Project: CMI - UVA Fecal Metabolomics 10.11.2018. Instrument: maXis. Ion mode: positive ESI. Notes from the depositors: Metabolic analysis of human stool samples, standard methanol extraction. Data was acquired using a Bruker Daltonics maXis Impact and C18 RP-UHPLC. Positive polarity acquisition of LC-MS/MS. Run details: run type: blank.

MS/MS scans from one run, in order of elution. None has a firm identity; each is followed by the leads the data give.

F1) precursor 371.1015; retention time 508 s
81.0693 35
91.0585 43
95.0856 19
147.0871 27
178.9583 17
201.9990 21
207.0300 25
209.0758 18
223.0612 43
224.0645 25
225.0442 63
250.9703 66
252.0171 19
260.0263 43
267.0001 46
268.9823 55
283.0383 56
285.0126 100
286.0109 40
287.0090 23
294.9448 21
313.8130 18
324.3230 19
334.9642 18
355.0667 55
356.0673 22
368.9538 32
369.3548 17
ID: Losses from the precursor: C6H10O4 to 225.0442. Small ions: 95.0856 C7H11+. Formula: undetermined. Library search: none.

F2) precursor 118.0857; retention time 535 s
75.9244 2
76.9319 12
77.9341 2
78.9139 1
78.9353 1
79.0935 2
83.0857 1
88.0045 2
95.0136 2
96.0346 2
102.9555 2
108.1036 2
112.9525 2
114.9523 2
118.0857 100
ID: Composition C5H12NO2+; not identified further. A better scan would help confirm this.

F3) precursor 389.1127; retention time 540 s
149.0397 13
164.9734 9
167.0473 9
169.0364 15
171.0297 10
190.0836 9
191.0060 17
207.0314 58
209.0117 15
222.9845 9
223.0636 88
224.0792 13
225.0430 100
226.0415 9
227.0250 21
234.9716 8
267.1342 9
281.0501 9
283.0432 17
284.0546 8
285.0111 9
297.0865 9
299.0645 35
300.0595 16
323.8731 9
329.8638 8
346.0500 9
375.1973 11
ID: Formula: undetermined. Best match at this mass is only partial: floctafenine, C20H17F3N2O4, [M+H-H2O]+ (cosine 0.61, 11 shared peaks).

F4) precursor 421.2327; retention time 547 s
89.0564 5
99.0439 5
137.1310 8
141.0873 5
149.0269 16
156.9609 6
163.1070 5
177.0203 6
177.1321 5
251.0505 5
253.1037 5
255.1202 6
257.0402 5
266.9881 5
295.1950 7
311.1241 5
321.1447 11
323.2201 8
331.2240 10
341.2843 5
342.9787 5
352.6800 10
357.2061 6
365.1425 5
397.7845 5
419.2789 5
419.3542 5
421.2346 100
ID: Ion formula probably C18H39NaO7P+. This ion alone may not settle the call.

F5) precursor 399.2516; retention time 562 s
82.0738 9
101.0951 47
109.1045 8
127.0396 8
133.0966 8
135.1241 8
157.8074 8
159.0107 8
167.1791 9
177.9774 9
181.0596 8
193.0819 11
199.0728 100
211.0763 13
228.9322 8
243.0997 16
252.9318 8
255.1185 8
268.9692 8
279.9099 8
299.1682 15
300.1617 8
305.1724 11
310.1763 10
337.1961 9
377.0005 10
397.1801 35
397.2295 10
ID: Tentatively Tri(butoxyethyl)phosphate, CCCCOCCOP(=O)(OCCOCCCC)OCCOCCCC (C18H39O7P, [M+H]+). (p = 0.62).
Possible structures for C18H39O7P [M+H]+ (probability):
- Tri(butoxyethyl)phosphate, CCCCOCCOP(=O)(OCCOCCCC)OCCOCCCC (62%)
- something else (38%)
Peak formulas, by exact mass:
- 101.0951 C6H13O+
- 127.0396 C6H7O3+
- 167.1791 C12H23+
- 199.0728 C6H16O5P+
- 243.0997 C8H20O6P+

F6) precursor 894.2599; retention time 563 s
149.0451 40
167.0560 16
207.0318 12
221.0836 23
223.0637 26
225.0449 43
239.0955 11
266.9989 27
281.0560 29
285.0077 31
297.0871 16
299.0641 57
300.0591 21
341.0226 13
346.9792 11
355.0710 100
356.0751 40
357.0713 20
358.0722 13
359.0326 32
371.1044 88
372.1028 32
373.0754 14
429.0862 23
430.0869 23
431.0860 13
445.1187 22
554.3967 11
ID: Likely siloxane background ion. (p = 0.95)

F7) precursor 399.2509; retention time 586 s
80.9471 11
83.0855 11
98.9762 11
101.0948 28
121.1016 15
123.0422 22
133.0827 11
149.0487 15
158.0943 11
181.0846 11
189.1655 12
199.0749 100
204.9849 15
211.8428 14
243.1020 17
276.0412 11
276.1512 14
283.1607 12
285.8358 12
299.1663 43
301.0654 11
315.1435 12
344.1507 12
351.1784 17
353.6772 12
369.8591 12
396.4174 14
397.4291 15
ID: Composition C18H40O7P+; not identified further. Some main peaks are unassigned, so the spectrum may be mixed.
